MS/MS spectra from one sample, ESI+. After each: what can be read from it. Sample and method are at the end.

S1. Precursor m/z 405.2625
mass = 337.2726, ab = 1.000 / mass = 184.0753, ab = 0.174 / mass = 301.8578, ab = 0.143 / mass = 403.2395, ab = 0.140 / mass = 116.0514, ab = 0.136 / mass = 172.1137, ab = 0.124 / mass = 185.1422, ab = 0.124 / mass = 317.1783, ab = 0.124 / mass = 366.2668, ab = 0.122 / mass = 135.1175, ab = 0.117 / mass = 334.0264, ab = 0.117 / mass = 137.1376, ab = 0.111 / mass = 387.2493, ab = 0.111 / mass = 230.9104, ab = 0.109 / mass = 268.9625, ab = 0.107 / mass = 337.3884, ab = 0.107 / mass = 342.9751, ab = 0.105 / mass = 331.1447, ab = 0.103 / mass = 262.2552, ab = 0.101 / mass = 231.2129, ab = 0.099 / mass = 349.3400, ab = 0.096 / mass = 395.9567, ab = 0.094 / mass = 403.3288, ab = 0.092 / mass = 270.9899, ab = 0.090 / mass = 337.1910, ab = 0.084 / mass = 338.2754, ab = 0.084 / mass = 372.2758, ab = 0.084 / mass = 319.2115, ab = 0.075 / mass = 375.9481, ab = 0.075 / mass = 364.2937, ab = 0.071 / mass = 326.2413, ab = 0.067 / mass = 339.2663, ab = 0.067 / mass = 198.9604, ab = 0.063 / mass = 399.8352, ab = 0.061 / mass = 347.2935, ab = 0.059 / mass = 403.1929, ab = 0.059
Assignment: Mass differences fit H2O to 387.2493. Small ions: 135.1175 C10H15+. Formula candidates: C19H37N2O7+ (score 0.16, explains 50%). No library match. tR 716 s.

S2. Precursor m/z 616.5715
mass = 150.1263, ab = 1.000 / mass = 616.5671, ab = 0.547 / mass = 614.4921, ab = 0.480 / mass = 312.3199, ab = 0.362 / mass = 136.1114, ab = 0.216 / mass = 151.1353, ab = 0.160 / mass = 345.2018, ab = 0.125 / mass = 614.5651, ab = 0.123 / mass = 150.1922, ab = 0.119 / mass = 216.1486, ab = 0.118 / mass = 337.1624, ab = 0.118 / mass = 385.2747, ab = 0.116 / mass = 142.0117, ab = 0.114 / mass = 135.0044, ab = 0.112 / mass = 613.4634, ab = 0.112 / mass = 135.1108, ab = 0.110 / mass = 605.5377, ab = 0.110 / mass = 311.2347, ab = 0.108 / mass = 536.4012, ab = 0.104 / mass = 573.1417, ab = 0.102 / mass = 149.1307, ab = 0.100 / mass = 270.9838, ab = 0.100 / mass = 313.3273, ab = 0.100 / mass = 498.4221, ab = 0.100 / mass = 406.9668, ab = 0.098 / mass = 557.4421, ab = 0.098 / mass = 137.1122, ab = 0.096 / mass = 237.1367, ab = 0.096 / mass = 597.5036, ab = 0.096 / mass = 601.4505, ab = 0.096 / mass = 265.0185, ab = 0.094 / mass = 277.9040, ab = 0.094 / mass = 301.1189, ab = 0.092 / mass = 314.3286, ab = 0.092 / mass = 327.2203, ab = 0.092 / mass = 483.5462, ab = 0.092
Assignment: Small ions: 142.0117 C5H4NO4+, 135.1108 C5H15N2O2+. No confident formula. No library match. tR 862 s.

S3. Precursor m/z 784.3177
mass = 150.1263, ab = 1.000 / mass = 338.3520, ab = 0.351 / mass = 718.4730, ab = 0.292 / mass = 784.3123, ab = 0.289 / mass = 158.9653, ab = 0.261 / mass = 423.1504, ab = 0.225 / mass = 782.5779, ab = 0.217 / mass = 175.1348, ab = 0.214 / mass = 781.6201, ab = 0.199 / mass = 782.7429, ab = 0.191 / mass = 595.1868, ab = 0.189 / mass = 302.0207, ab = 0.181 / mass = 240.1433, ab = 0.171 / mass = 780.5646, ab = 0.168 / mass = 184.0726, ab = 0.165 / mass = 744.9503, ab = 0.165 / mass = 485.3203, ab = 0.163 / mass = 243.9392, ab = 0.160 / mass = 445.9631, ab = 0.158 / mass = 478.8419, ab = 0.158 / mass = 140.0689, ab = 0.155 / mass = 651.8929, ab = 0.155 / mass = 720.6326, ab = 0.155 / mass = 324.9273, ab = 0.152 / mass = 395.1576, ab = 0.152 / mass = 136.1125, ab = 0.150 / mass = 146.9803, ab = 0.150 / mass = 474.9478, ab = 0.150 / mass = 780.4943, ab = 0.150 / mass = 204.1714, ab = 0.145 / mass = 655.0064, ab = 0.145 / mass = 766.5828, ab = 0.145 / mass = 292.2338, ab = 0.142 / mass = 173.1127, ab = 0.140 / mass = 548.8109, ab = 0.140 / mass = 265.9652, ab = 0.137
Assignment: Small ions: 136.1125 C9H14N+. No confident formula. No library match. tR 868 s.

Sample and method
Source: Fusobacterium nucleatum
Mass spectrometer: maXis
Material: biofilm extract
Title: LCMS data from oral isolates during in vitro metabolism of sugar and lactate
Keywords: oral bacteria
